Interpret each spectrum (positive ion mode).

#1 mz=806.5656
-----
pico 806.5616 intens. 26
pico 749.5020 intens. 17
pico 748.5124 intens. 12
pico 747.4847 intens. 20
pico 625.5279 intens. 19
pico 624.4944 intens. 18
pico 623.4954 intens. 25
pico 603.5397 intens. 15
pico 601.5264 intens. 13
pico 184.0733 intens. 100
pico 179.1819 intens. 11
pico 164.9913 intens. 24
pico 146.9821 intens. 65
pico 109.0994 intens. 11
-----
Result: Tentatively the lipid PC 38:6 (C46H80NO8P, [M+H]+). Elutes at 417 s.

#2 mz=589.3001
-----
pico 558.0216 intens. 5
pico 475.3134 intens. 8
pico 474.3117 intens. 10 = C30H40N3O2+ (C3HNO4 lost)
pico 419.2616 intens. 4
pico 302.1567 intens. 18
pico 301.1548 intens. 100 = C17H21N2O3+
pico 288.1480 intens. 7 = C19H18N3+
pico 273.1491 intens. 5 = C17H21O3+
pico 264.2715 intens. 4
-----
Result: Likely formula C33H40N4O6 ([M+H]+, ion C33H41N4O6+). (p = 0.72). Elutes at 408 s.
Candidates for C33H40N4O6 [M+H]+, with the chance of each: CCC1=C(C)C(=Cc2[nH]c(Cc3[nH]c(C=C4NC(=O)C(CC)=C4C)c(C)c3CCC(=O)O)c(CCC(=O)O)c2C)NC1=O 0.25 | CCC1=C(C)C(=Cc2[nH]c(Cc3[nH]c(C=C4NC(=O)C(C)=C4CC)c(C)c3CCC(=O)O)c(CCC(=O)O)c2C)NC1=O 0.20 | CCC1=C(C)C(=O)N=C1Cc1[nH]c(Cc2[nH]c(CC3=NC(=O)C(C)=C3CC)c(C)c2CCC(=O)O)c(CCC(=O)O)c1C 0.06 | CCC1=C(C)C(=O)NC1=Cc1[nH]c(Cc2[nH]c(CC3=NC(=O)C(C)=C3CC)c(CCC(=O)O)c2C)c(C)c1CCC(=O)O 0.04 | something else 0.45

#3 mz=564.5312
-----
pico 562.4185 intens. 4
pico 528.5132 intens. 7 = C36H66NO+ (2 H2O lost)
pico 518.4941 intens. 4 = C34H64NO2+ (C2H6O lost)
pico 327.3349 intens. 6
pico 311.3134 intens. 8
pico 310.3122 intens. 14 = C20H40NO+
pico 300.2929 intens. 6
pico 283.2811 intens. 9
pico 282.2801 intens. 29 = C18H36NO+
pico 265.2691 intens. 17
pico 264.2689 intens. 100 = C18H34N+
pico 252.2654 intens. 12
pico 121.1012 intens. 4 = C9H13+
pico 95.0863 intens. 4 = C7H11+
-----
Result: Likely formula C36H69NO3 ([M+H]+, ion C36H70NO3+). Likely class: Sphingolipids. (p = 0.93). Elutes at 437 s.

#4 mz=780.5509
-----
pico 780.5457 intens. 5 = precursor
pico 723.4908 intens. 9 = C39H73NaO8P+ (C3H7N lost)
pico 721.4810 intens. 4 = C39H71NaO8P+ (C3H9N lost)
pico 600.5026 intens. 4
pico 599.5007 intens. 12
pico 597.4843 intens. 5
pico 577.5148 intens. 6
pico 184.0739 intens. 100
pico 146.9825 intens. 23 = C2H5NaO4P+
-----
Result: Best ion formula, uncertain: C42H80NNaO8P+. Likely class: Glycerophospholipids. (p = 0.62). Elutes at 400 s.

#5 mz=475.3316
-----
pico 473.3487 intens. 9
pico 364.1868 intens. 11
pico 275.1499 intens. 11
pico 260.1885 intens. 8
pico 259.1922 intens. 22 = C17H25NO+•
pico 258.1851 intens. 100 = C17H24NO+
pico 251.0461 intens. 7
pico 242.1640 intens. 16
pico 230.1562 intens. 19
pico 229.1430 intens. 7
pico 228.1400 intens. 16
pico 216.1338 intens. 8
pico 212.1474 intens. 8
pico 188.1031 intens. 10
-----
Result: Best ion formula, uncertain: C31H43N2O2+. (p = 0.61). Elutes at 402 s.

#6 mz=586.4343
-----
pico 586.4427 intens. 37 = precursor
pico 558.0104 intens. 14
pico 532.3824 intens. 11
pico 531.3824 intens. 14 = C32H54NO3P+•
pico 531.3434 intens. 14
pico 530.3730 intens. 33 = C32H53NO3P+ (C4H8 lost)
pico 476.3086 intens. 18
pico 475.3161 intens. 29
pico 474.3105 intens. 100 = C28H45NO3P+ (C8H16 lost)
pico 474.2263 intens. 14
pico 419.2506 intens. 24
pico 418.2497 intens. 62 = C24H37NO3P+ (C12H24 lost)
pico 362.1884 intens. 14 = C20H29NO3P+
pico 306.1246 intens. 15 = C16H21NO3P+
-----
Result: Best ion formula, uncertain: C36H61NO3P+. A better scan would help confirm this. (p = 0.71). Elutes at 415 s.

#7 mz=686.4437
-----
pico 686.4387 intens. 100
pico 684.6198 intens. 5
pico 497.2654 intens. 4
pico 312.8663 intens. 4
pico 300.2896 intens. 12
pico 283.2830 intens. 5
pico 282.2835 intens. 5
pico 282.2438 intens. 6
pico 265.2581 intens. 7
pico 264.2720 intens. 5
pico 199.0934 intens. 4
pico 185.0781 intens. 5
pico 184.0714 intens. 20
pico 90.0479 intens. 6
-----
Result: Best ion formula, uncertain: C36H65NO9P+. A better scan would help confirm this. Elutes at 408 s.

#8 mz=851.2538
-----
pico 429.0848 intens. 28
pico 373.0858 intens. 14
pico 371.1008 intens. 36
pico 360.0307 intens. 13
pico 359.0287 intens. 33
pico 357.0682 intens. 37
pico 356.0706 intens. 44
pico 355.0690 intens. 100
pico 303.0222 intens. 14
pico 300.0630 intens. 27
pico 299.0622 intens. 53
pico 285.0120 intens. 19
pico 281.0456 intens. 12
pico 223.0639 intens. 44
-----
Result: Likely siloxane background ion. (p = 0.95). Elutes at 474 s.

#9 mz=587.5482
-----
pico 587.5471 intens. 100 = precursor
pico 585.4587 intens. 9
pico 558.0186 intens. 5
pico 330.3023 intens. 8
pico 302.2779 intens. 10
pico 264.2703 intens. 15 = C18H34N+
pico 252.2685 intens. 8 = C17H34N+
pico 250.2514 intens. 9
pico 178.1333 intens. 9
pico 133.1028 intens. 6
pico 95.0845 intens. 9
-----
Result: Best ion formula, uncertain: C36H72N2NaO2+. Another ion of the same compound would help confirm this. (p = 0.85). Elutes at 441 s.

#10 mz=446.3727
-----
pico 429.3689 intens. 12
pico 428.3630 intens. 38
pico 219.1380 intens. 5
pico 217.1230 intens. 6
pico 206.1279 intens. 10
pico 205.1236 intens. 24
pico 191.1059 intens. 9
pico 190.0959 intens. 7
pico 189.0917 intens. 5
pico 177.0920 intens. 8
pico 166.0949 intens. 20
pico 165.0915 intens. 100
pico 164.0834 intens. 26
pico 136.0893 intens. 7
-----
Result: Best ion formula, uncertain: C29H49O3+. The selected precursor is its M+1 isotope peak. (p = 0.66). Elutes at 396 s.

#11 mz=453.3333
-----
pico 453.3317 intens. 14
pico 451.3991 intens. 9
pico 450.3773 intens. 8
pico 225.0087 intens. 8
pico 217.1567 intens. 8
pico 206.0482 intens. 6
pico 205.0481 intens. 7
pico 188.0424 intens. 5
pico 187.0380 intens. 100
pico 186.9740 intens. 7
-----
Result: Best ion formula, uncertain: C28H46NaO3+. Another ion of the same compound would help confirm this. Elutes at 460 s.

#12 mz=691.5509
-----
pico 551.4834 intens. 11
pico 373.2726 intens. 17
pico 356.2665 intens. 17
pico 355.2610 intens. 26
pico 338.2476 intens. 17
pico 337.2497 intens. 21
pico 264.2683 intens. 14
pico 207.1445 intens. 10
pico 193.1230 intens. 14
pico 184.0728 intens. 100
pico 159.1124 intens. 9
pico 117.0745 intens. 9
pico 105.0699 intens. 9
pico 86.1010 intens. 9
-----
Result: By mass alone: 105.0699 C8H9+. Elutes at 406 s.

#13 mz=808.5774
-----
pico 808.5770 intens. 9 = precursor
pico 806.5594 intens. 15
pico 749.4941 intens. 6
pico 748.4835 intens. 6
pico 747.4879 intens. 12
pico 625.5092 intens. 16
pico 624.5096 intens. 5
pico 623.4980 intens. 18
pico 603.5298 intens. 9
pico 185.0762 intens. 7
pico 184.0734 intens. 100
pico 164.9951 intens. 8
pico 146.9817 intens. 26 = C2H5NaO4P+
pico 125.0004 intens. 8
-----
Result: Best ion formula, uncertain: C44H84NNaO8P+. A better scan would help confirm this. (p = 0.80). Elutes at 411 s.

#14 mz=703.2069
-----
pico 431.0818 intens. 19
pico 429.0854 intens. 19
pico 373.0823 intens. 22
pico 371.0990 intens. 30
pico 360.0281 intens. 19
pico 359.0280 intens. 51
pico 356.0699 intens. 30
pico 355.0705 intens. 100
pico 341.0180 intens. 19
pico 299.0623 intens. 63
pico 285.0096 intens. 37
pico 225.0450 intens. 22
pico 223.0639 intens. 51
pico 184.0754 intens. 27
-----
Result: Likely siloxane background ion. (p = 0.95). Elutes at 422 s.

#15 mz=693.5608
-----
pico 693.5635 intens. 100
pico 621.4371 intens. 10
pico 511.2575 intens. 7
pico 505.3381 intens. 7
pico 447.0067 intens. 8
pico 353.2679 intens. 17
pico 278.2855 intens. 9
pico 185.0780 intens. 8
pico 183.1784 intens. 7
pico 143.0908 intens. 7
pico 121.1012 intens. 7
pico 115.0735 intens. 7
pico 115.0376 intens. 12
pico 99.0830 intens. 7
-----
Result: By mass alone: 121.1012 C9H13+. Elutes at 430 s.

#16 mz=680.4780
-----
pico 665.4540 intens. 19 = C41H64NO4P+•
pico 664.4551 intens. 12
pico 663.4460 intens. 33
pico 608.3965 intens. 18 = C38H57O4P+•
pico 607.3907 intens. 36 = C38H56O4P+ (C4H11N lost)
pico 552.3309 intens. 47
pico 551.3275 intens. 56 = C34H48O4P+ (C8H19N lost)
pico 496.2719 intens. 26
pico 495.2664 intens. 100 = C30H40O4P+ (C12H27N lost)
pico 480.2666 intens. 11 = C29H39NO3P+
pico 440.2059 intens. 11
pico 439.2037 intens. 26 = C26H32O4P+
pico 227.1346 intens. 10
pico 184.0766 intens. 28 = C12H10NO+
-----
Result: Best ion formula, uncertain: C42H67NO4P+. (p = 0.63). Elutes at 473 s.

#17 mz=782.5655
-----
pico 782.5636 intens. 8 = precursor
pico 723.4889 intens. 8 = C39H73NaO8P+ (C3H9N lost)
pico 599.4998 intens. 11
pico 577.5199 intens. 4
pico 185.0764 intens. 4
pico 184.0738 intens. 100
pico 146.9822 intens. 24 = C2H5NaO4P+
-----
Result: Best ion formula, uncertain: C42H82NNaO8P+. Likely class: Glycerophospholipids. (p = 0.64). Elutes at 412 s.

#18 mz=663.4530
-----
pico 663.4515 intens. 10 = precursor
pico 608.3928 intens. 8
pico 607.3875 intens. 22 = C38H56O4P+ (C4H8 lost)
pico 552.3327 intens. 28
pico 551.3271 intens. 48 = C34H48O4P+ (C8H16 lost)
pico 524.4775 intens. 8
pico 523.4714 intens. 31
pico 497.2715 intens. 12
pico 496.2725 intens. 32 = C30H41O4P+•
pico 496.2158 intens. 7
pico 495.2652 intens. 100 = C30H40O4P+ (C12H24 lost)
pico 440.2031 intens. 10
pico 439.2036 intens. 31 = C26H32O4P+
pico 383.1427 intens. 14 = C22H24O4P+
-----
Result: Likely Tris(2,4-di-tert-butylphenyl)phosphate, CC(C)(C)c1ccc(OP(=O)(Oc2ccc(C(C)(C)C)cc2C(C)(C)C)Oc2ccc(C(C)(C)C)cc2C(C)(C)C)c(C(C)(C)C)c1 or a close isomer (C42H63O4P, [M+H]+). Likely class: Organic phosphoric acids and derivatives. (p = 0.72). Elutes at 403 s.
Candidates for C42H63O4P [M+H]+, with the chance of each: Tris(2,4-di-tert-butylphenyl)phosphate, CC(C)(C)c1ccc(OP(=O)(Oc2ccc(C(C)(C)C)cc2C(C)(C)C)Oc2ccc(C(C)(C)C)cc2C(C)(C)C)c(C(C)(C)C)c1 0.40 | something else 0.60

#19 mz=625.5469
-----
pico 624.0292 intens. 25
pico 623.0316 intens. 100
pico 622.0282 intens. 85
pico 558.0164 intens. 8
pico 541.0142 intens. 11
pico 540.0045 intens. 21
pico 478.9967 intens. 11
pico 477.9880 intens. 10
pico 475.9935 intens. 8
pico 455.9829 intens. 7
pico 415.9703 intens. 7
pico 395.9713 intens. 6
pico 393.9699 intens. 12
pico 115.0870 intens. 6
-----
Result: Ion formula C37H73N2O5+; adduct and structure open. Some main peaks are unassigned, so the spectrum may be mixed. Elutes at 393 s.

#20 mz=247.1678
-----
pico 206.1422 intens. 7
pico 191.1090 intens. 4
pico 190.0959 intens. 5
pico 189.1153 intens. 5
pico 188.1364 intens. 4
pico 165.1147 intens. 13
pico 149.0866 intens. 5
pico 148.0887 intens. 41
pico 125.0935 intens. 11
pico 124.0877 intens. 100 = C6H10N3+ (C6H9N3 lost)
pico 107.0606 intens. 31 = C6H7N2+ (C6H12N4 lost)
pico 83.0594 intens. 10 = C4H7N2+ (C8H12N4 lost)
-----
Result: Best ion formula, uncertain: C12H19N6+. This spectrum alone may not be enough to confirm it. (p = 0.74). Elutes at 481 s.

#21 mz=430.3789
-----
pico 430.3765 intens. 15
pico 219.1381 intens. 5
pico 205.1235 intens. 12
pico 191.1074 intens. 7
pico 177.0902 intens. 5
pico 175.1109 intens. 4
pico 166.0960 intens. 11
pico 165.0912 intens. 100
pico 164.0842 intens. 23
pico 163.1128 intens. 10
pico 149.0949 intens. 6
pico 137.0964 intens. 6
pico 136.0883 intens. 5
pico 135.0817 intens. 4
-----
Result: Best ion formula, uncertain: C29H49O2+. The selected precursor is its M+1 isotope peak. (p = 0.69). Elutes at 405 s.

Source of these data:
Organism: Mus musculus
Instrument: impact
Sample: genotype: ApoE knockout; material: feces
Project: ApoE-Knockout Mice Hypoxia Antibiotics
